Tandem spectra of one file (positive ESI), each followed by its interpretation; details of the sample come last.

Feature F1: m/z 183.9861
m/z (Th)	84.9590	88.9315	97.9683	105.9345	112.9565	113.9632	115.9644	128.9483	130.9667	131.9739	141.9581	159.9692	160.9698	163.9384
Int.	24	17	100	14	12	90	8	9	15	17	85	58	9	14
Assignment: Likely inorganic or metal-containing ion. Estimated probability 0.80. Observed at 900 s.

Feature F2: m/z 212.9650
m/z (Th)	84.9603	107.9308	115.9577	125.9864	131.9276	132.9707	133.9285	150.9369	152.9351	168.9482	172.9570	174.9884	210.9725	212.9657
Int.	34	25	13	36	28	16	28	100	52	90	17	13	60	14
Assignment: Likely inorganic or metal-containing ion. Estimated probability 0.65. Observed at 901 s.

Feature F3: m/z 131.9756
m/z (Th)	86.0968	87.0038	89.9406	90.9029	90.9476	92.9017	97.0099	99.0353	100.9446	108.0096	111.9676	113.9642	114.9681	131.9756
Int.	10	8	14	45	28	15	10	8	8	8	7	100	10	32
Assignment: Likely inorganic or metal-containing ion. Estimated probability 0.65. Observed at 901 s.

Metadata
Sample origin: Homo sapiens
Mass spectrometer: maXis 4G
Preparation in this study: Plasma extracted with the blood plasma SOP; analysed by untargeted LC-MS/MS on a maXis 4G QTOF.
Material: blood plasma
Clinical group: healthy
Title: Nobel twin study blood plasma
Keywords: blood, serum, twins, NAFLD, Cirrhosis
